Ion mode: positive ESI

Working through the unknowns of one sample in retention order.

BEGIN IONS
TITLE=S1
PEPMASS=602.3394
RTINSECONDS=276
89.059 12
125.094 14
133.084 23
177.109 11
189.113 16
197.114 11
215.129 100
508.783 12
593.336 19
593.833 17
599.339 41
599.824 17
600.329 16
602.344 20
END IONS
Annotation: By mass alone: 89.059 C4H9O2+.

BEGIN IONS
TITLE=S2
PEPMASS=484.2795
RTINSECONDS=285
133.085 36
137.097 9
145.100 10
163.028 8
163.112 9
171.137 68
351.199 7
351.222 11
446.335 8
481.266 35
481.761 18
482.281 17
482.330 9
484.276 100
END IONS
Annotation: By mass alone: 171.137 C10H19O2+.

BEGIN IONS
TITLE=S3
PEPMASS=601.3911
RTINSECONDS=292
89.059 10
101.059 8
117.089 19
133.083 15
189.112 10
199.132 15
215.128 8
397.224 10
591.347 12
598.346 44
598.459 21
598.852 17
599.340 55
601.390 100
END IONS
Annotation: By mass alone: 89.059 C4H9O2+.

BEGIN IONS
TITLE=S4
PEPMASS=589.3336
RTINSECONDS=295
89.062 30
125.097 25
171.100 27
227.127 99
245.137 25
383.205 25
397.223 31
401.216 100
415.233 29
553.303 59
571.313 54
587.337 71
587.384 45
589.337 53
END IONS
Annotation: No annotation.

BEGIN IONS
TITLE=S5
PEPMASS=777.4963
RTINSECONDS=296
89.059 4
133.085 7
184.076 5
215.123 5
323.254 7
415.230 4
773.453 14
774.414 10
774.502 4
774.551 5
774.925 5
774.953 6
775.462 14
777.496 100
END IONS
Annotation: By mass alone: 133.085 C6H13O3+, 89.059 C4H9O2+.

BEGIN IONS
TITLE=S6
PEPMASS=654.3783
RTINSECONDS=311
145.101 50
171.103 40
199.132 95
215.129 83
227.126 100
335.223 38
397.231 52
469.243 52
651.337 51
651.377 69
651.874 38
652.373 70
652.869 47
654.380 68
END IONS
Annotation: By mass alone: 145.101 C11H13+.

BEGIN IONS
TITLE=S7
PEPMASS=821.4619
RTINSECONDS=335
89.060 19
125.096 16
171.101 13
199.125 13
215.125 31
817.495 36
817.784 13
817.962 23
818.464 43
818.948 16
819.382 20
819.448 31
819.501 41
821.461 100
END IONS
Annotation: By mass alone: 125.096 C8H13O+, 89.060 C4H9O2+.

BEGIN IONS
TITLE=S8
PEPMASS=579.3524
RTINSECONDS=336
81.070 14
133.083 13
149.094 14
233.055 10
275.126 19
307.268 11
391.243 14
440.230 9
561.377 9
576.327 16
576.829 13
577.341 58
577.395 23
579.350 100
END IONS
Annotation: By mass alone: 81.070 C6H9+.

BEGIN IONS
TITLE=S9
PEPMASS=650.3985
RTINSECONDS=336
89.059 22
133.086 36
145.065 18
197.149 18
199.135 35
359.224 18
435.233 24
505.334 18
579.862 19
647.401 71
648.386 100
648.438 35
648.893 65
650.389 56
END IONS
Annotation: By mass alone: 133.086 C6H13O3+, 89.059 C4H9O2+.

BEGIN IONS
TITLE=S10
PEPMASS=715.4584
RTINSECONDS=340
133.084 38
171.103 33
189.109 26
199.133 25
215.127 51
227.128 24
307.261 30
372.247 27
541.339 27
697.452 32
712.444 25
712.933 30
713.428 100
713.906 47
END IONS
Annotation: No annotation.

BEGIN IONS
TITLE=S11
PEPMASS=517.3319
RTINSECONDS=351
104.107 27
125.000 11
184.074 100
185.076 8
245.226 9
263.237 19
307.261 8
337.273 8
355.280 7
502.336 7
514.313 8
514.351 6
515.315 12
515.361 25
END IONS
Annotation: By mass alone: 104.107 C5H14NO+.

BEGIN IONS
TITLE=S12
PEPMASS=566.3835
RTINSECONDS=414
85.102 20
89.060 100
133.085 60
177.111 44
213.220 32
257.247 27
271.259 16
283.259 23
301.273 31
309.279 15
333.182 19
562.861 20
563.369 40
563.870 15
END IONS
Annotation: By mass alone: 89.060 C4H9O2+, 85.102 C6H13+.

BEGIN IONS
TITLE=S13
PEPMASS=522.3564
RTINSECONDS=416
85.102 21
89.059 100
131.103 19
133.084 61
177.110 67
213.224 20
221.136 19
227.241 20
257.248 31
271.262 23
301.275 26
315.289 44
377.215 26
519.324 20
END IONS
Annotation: By mass alone: 85.102 C6H13+.

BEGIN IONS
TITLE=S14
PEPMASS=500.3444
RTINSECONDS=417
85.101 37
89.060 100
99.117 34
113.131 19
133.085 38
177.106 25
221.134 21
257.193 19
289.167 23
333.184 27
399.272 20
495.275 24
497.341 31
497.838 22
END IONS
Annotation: By mass alone: 113.131 C8H17+, 99.117 C7H15+, 89.060 C4H9O2+, 85.101 C6H13+.

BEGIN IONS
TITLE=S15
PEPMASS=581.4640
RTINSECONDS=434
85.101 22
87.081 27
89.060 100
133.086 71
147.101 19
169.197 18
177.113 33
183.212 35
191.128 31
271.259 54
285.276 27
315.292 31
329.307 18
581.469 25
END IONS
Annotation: Ion formula probably C31H65O9+. This scan alone may not settle the call.

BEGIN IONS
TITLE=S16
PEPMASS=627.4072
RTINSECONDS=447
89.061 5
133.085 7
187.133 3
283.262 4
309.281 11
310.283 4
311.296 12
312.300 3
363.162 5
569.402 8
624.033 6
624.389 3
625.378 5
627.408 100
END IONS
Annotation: Ion formula probably C32H60NaO10+. This scan alone may not settle the call.

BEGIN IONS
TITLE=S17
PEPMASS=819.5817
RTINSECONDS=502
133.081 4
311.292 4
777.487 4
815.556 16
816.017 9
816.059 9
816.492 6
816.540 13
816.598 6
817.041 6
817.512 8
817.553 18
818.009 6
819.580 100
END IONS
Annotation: Not annotated.

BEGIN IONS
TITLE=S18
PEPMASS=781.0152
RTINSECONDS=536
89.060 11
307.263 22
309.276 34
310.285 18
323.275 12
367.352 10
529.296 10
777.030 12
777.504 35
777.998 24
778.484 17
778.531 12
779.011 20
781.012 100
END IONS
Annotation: By mass alone: 89.060 C4H9O2+.

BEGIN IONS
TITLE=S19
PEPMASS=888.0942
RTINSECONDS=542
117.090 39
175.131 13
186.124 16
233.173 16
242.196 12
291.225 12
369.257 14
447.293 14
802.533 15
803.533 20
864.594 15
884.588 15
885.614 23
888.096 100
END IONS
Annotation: No annotation.

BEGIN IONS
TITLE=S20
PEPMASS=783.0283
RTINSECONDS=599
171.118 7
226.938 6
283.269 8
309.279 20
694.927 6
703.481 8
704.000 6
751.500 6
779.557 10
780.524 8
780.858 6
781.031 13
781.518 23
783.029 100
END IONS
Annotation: Unassigned.
